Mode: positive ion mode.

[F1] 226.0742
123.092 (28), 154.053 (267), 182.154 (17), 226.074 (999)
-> Likely formula C7H15NO5S ([M+H]+, ion C7H16NO5S+). This ion alone may not settle the call. Confidence 0.75. RT = 0.6 min.
Peak assignments: 226.074 precursor; 154.053 C4H12NO3S+

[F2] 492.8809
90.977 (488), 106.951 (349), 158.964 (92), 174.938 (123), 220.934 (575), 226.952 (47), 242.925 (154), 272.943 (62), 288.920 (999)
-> Likely inorganic or metal-containing ion. Confidence 0.80. RT = 0.6 min

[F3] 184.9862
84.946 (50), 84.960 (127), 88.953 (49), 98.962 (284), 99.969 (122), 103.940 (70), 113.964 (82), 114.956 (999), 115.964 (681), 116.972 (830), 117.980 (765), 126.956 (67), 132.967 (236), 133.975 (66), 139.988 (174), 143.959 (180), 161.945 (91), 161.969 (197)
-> Likely inorganic or metal-containing ion. Confidence 0.80. RT = 0.3 min

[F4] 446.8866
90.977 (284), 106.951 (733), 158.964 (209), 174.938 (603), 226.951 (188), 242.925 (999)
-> Likely inorganic or metal-containing ion. Confidence 0.80. RT = 0.6 min

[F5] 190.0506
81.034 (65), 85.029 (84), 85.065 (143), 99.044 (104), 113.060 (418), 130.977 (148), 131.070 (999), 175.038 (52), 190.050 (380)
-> Best ion formula, uncertain: C5H13NNaO3S+. RT = 0.6 min

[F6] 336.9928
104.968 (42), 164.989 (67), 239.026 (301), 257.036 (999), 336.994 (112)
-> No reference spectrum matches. Ranked ion formulas (unconfirmed): C15H10ClO5S+ (67% of fragment height); C16H10KO4S+ (67% of fragment height). Losses from the precursor: SO3 to 257.036. RT = 0.7 min

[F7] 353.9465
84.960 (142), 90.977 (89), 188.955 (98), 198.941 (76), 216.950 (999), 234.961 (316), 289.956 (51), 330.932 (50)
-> Likely inorganic or metal-containing ion. Confidence 0.80. RT = 0.5 min

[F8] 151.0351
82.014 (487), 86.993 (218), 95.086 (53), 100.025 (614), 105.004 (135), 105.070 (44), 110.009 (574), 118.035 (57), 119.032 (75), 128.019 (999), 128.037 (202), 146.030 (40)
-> Likely magnesium adduct ion: MgC5H7N2O2+. Confidence 0.79. RT = 0.6 min

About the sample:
Source: Stachytarpheta cayennensis
MS platform: Q Exactive
Latitude and longitude as deposited: 21.64 N, 158.07 W
Material: plant
Extract: methanol-water (4:1)
Method: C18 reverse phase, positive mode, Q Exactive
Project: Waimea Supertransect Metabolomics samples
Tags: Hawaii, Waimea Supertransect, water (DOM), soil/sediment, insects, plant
